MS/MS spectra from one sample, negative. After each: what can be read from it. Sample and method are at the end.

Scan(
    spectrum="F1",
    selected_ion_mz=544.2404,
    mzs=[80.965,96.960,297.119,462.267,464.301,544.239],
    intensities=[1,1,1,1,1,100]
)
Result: Ion formula probably C26H42NO7S2-. Another ion of the same compound would help confirm this. It comes off at 4.2 min. Collision energy 30.
Annotated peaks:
- 544.239 precursor
- 464.301 C26H42NO6- loss of OS2
- 462.267 C26H40NO4S- loss of H2O3S
- 96.960 HO4S-
- 80.965 HO3S-

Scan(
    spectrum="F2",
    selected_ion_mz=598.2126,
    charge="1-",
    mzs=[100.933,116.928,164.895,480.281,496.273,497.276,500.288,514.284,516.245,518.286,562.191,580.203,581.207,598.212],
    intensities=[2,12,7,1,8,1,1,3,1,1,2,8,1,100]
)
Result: Losses from the precursor: H2O to 580.203, 2 H2O to 562.191. No confident formula. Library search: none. It comes off at 4.3 min. Collision energy 30.

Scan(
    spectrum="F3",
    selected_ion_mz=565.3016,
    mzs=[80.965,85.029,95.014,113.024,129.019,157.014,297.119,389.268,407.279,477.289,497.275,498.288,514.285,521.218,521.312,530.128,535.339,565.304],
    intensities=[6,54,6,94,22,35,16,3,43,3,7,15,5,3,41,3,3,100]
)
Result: Losses from the precursor: CO2 to 521.312. Ranked ion formulas (unconfirmed): C30H45O10- 0.49; C31H41N4O6- 0.11. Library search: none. It comes off at 4.4 min. Collision energy 30.

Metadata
Source: Mus musculus
Acquired on: Thermo Orbitrap Exploris 120
Preparation in this study: Ileal contents extracted with 80% methanol-water by vortex and ultrasonication at low temperature; ACQUITY UPLC HSS T3 column; Thermo Orbitrap Exploris 120, DDA, positive and negative HESI modes; QC injected periodically.
Treatment: saline control (gavage)
Dose: 0 mg/kg
Extract: 80% methanol-water
Time: 8 weeks
Material: ileal contents
Strain: C57BL/6J
Title: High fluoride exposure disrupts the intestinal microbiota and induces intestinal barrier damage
